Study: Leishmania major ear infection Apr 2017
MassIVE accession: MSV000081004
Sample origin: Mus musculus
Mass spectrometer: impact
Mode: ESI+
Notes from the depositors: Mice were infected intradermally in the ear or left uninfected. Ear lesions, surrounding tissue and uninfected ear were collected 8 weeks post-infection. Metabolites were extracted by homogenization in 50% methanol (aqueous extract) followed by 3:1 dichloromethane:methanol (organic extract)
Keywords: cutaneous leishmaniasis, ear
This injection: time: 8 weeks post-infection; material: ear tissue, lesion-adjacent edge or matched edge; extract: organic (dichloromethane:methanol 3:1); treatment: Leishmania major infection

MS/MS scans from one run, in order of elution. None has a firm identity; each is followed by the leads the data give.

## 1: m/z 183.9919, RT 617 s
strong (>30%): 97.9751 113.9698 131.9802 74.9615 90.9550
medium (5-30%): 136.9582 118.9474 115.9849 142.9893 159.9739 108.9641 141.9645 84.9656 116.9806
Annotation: Reads as inorganic or metal-containing ion.

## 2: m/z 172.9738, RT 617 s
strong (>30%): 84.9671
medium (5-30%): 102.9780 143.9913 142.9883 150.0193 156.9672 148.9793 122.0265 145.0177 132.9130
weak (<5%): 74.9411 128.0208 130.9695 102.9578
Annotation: Reads as inorganic or metal-containing ion. A better scan would help confirm this.

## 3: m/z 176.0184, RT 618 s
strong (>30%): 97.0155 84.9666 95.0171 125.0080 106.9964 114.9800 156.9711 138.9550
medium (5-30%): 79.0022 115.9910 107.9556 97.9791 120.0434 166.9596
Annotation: Precursor loses C5H8 to 107.9556.

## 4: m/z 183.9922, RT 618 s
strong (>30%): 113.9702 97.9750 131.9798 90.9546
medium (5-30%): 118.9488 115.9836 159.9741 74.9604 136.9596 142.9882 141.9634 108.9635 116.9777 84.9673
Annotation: Reads as inorganic or metal-containing ion.

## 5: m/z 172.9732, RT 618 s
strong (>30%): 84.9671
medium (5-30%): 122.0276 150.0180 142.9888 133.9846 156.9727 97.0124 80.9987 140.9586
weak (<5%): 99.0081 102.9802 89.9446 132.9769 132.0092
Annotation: Reads as inorganic or metal-containing ion. A better scan would help confirm this.

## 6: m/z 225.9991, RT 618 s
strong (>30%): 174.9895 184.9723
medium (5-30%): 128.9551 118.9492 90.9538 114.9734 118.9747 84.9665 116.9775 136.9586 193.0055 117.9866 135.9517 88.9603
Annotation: Tentative formulas, best first: C9H8NO2S2+ (50% of fragment height).

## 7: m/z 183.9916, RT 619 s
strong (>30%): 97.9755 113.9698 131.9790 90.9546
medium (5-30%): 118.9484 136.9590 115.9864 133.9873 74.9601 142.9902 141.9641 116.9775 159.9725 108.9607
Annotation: Reads as inorganic or metal-containing ion.

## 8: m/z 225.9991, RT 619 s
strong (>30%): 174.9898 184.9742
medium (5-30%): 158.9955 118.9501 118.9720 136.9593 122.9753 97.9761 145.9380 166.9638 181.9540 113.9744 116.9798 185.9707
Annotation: Tentative formulas, best first: C9H8NO2S2+ (48% of fragment height). Top candidate: [M+H]+ of C9H7NO2S2. Assuming C9H8NO2S2+: peaks explained: 184.9742 C7H5O2S2+, 158.9955 C6H7OS2+, 145.9380 C3NO2S2+.

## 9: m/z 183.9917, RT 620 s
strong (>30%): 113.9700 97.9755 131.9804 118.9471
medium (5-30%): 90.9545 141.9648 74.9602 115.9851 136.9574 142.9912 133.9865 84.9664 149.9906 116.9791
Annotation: Reads as inorganic or metal-containing ion.

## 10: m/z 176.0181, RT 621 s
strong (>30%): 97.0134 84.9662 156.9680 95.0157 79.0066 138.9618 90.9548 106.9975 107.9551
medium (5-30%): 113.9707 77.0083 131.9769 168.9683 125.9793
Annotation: Precursor loses C5H8 to 107.9551.

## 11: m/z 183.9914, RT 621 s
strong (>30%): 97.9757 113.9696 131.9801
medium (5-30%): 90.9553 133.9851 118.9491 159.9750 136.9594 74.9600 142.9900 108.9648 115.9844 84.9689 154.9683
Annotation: Reads as inorganic or metal-containing ion.

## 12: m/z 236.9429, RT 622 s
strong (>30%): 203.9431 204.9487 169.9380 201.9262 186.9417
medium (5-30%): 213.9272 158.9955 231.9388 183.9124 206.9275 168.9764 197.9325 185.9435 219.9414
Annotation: Reads as inorganic or metal-containing ion. A better scan would help confirm this.

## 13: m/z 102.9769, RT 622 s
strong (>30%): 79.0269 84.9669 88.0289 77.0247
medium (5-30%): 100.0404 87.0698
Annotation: Precursor loses H2O to 84.9669.

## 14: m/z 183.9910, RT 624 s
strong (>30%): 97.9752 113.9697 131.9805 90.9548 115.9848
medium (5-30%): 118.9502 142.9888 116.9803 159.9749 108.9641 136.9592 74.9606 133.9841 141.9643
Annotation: Reads as inorganic or metal-containing ion.

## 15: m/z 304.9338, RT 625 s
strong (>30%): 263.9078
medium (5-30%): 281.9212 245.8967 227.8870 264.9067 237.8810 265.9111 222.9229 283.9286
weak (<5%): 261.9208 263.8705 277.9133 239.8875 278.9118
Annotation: Reads as inorganic or metal-containing ion.
